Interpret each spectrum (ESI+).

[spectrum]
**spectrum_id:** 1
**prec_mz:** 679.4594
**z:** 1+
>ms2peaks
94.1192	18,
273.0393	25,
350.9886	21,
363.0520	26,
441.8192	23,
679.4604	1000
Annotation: Ion formula C33H68NaO12+; adduct and structure open. Another ion of the same compound would help confirm this. Elutes at 859 s.

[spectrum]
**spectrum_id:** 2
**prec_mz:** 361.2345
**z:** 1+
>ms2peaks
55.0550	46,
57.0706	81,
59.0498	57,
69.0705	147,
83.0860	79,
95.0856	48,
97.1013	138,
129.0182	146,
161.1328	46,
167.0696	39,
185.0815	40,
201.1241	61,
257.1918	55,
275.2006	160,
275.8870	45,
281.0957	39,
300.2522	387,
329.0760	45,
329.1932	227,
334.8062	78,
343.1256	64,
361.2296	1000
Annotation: Low-mass fragments fit 161.1328 C12H17+, 97.1013 C7H13+, 95.0856 C7H11+, 83.0860 C6H11+, 69.0705 C5H9+, 59.0498 C3H7O+, 57.0706 C4H9+, 55.0550 C4H7+. Formula: undetermined. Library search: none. Elutes at 858 s.

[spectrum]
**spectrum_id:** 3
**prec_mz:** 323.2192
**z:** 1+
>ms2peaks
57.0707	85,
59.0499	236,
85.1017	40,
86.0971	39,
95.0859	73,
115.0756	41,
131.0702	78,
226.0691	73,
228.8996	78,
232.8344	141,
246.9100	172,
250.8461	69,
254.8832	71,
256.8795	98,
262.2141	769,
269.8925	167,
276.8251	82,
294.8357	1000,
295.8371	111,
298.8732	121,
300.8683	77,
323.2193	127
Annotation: Low-mass fragments fit 95.0859 C7H11+, 59.0499 C3H7O+, 57.0707 C4H9+. Formula: undetermined. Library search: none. Elutes at 861 s.

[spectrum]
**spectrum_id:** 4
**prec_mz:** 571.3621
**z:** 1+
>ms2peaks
59.0498	292 C3H7O+,
85.0289	214 C4H5O2+,
89.0601	129,
107.0858	385 C8H11+,
109.1015	505 C8H13+,
121.1014	214 C9H13+,
149.1326	313 C11H17+,
163.1479	471 C12H19+,
201.1284	130 C14H17O+,
215.1427	284 C15H19O+,
229.1587	206 C16H21O+,
241.1598	123 C17H21O+,
243.1744	99 C17H23O+,
247.1692	98 C16H23O2+,
283.2061	323 C20H27O+,
301.1397	93,
327.2320	108 C22H31O2+,
373.2888	106 C28H37+,
391.2993	355 C28H39O+,
409.3100	259 C28H41O2+,
489.2819	115,
571.3634	1000 C34H51O7+ precursor
Annotation: Ion formula probably C34H51O7+. Elutes at 850 s.

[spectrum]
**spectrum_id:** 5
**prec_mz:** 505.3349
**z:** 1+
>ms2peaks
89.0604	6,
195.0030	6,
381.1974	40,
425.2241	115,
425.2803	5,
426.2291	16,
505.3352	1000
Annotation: Ion formula C24H50NaO9+; adduct and structure open. Another ion of the same compound would help confirm this. Elutes at 840 s.

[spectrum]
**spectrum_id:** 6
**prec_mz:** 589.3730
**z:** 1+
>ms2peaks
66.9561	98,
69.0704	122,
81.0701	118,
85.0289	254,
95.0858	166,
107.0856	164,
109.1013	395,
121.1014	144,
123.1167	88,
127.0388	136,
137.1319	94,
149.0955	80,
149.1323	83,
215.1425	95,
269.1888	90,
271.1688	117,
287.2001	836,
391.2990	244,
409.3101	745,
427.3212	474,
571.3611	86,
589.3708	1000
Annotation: Losses from the precursor: C6H10O5 to 427.3212, C6H12O6 to 409.3101. Low-mass fragments fit 149.1323 C11H17+, 123.1167 C9H15+, 121.1014 C9H13+, 109.1013 C8H13+, 107.0856 C8H11+, 95.0858 C7H11+, 85.0289 C4H5O2+, 81.0701 C6H9+, 69.0704 C5H9+. Formula candidates: C27H58O11P+ (score 0.21, explains 89%). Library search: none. Elutes at 850 s.

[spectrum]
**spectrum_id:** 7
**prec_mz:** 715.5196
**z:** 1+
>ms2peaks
53.0388	29,
56.9801	28,
57.0342	50 C3H5O+,
59.0499	1000 C3H7O+,
88.0760	32,
101.0599	260 C5H9O2+,
115.0208	30,
115.0758	38,
117.0912	199 C6H13O2+,
285.3085	33,
353.2275	32,
359.9460	34,
626.7988	34
Annotation: [M+H]+ of C36H74O13, probably PPG (12), CC(O)COC(C)COC(C)COC(C)COC(C)COC(C)COC(C)COC(C)COC(C)COC(C)COC(C)COC(C)CO. Elutes at 857 s.
Possible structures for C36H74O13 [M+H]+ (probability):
PPG (12), CC(O)COC(C)COC(C)COC(C)COC(C)COC(C)COC(C)COC(C)COC(C)COC(C)COC(C)COC(C)CO 0.89
something else 0.11

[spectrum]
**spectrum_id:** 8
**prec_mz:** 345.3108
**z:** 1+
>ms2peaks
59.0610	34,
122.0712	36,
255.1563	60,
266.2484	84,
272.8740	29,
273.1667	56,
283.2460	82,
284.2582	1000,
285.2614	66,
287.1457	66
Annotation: Formula candidates: C19H41N2O3+ (score 0.37, explains 42%). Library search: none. Elutes at 837 s.

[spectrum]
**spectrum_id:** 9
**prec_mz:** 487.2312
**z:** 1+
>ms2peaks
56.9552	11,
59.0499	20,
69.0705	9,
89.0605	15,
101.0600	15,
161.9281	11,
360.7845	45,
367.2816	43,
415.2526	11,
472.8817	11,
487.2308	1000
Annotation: Low-mass fragments fit 101.0600 C5H9O2+, 89.0605 C4H9O2+, 69.0705 C5H9+, 59.0499 C3H7O+. Formula: undetermined. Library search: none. Elutes at 848 s.

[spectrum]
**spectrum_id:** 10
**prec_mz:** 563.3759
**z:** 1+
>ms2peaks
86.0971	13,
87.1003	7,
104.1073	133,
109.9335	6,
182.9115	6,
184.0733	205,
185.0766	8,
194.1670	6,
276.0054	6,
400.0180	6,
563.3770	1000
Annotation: Low-mass fragments fit 104.1073 C5H14NO+, 86.0971 C5H12N+. Formula: undetermined. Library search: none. Elutes at 852 s.

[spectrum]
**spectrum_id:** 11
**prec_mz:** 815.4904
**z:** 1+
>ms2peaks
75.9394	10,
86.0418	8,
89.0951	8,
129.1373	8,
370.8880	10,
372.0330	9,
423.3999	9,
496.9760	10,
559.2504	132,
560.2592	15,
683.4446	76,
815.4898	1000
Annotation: Ion formula probably C44H72NaO12+. This scan alone may not settle the call. Elutes at 846 s.

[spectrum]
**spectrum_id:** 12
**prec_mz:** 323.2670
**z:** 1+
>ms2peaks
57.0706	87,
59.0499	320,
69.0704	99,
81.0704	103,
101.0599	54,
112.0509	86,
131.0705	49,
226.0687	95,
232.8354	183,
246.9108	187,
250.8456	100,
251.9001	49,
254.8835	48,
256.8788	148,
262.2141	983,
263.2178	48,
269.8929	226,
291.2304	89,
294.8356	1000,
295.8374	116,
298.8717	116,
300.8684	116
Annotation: Low-mass fragments fit 112.0509 C4H6N3O+, 101.0599 C5H9O2+, 81.0704 C6H9+, 69.0704 C5H9+, 59.0499 C3H7O+, 57.0706 C4H9+. Formula: undetermined. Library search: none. Elutes at 852 s.

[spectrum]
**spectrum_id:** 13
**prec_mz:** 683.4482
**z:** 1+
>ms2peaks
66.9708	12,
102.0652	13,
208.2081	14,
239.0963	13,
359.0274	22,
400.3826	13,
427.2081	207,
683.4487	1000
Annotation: Ion formula probably C39H64NaO8+. This scan alone may not settle the call. Elutes at 854 s.

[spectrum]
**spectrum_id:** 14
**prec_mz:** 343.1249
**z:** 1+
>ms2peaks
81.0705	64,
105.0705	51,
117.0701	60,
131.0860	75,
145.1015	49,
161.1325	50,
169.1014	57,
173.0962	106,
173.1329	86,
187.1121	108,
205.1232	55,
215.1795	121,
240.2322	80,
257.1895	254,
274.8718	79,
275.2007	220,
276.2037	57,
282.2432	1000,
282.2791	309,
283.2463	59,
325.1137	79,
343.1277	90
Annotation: Low-mass fragments fit 161.1325 C12H17+, 131.0860 C10H11+, 117.0701 C9H9+, 105.0705 C8H9+, 81.0705 C6H9+. Formula: undetermined. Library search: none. Elutes at 850 s.

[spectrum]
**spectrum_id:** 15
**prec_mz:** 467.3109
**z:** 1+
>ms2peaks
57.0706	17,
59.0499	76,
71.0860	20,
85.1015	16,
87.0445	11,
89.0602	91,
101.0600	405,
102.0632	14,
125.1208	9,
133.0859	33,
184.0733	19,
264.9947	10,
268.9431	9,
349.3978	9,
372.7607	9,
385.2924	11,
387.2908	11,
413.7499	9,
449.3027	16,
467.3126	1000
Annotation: Low-mass fragments fit 101.0600 C5H9O2+, 89.0602 C4H9O2+, 71.0860 C5H11+, 59.0499 C3H7O+. Formula: undetermined. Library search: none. Elutes at 856 s.

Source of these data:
Organism or sample type: Bathymodiolus azoricus
Acquired on: Q Exactive
Preparation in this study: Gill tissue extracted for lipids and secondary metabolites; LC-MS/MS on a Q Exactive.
Material: gill tissue
Study: Bathymodiolus comp
Tags: metabolomics
